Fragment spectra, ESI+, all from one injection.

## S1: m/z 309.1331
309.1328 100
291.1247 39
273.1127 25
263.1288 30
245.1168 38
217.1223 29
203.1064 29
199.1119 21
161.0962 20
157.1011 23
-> Ion C16H21O6+, likely [M+H]+ of C16H20O6; structure open. Elutes at 4.8 min.
Peak assignments: m/z 157.1011 C12H13+ loss of C4H8O6; m/z 161.0962 C11H13O+ loss of C5H8O5; m/z 199.1119 C14H15O+ loss of C2H6O5; m/z 203.1064 C13H15O2+ loss of C3H6O4; m/z 217.1223 C14H17O2+ loss of C2H4O4; m/z 245.1168 C15H17O3+ loss of CH2O2 + H2O; m/z 263.1288 C15H19O4+ loss of CH2O2; m/z 273.1127 C16H17O4+ loss of 2 H2O; m/z 309.1328 C16H21O6+ (precursor)

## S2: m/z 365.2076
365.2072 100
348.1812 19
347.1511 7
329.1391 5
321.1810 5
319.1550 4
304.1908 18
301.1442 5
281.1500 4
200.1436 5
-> The ion is C19H29N2O5+. This scan alone may not settle the call. Elutes at 4.8 min.
Peak assignments: m/z 200.1436 C14H18N+ loss of C5H11NO5; m/z 281.1500 C14H21N2O4+ loss of C5H8O; m/z 301.1442 C18H21O4+ loss of CH8N2O; m/z 304.1908 C18H26NO3+ loss of CH3NO2; m/z 319.1550 C18H23O5+ loss of CH6N2; m/z 321.1810 C17H25N2O4+ loss of C2H4O; m/z 348.1812 C19H26NO5+ loss of NH3; m/z 365.2072 C19H29N2O5+ (precursor)

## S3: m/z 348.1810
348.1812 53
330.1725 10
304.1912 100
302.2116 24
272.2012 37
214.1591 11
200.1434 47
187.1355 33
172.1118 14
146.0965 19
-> Ion formula probably C19H26NO5+. Elutes at 4.9 min.
Peak assignments: m/z 146.0965 C10H12N+; m/z 172.1118 C12H14N+ loss of C7H12O5; m/z 187.1355 C13H17N+•; m/z 200.1434 C14H18N+ loss of C5H8O5; m/z 214.1591 C15H20N+ loss of C4H6O5; m/z 304.1912 C18H26NO3+ loss of CO2; m/z 348.1812 C19H26NO5+ (precursor)

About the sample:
Source given for the study: environmental samples
Mass spectrometer: Q Exactive
Preparation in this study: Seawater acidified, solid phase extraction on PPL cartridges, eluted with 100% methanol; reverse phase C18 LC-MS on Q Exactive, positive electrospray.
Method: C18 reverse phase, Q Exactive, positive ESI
Extract: solid phase extraction (PPL), methanol
Material: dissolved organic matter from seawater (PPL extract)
Study: Lab ETNP 2017 and 2018
Keywords: DOM, marine metabolomes
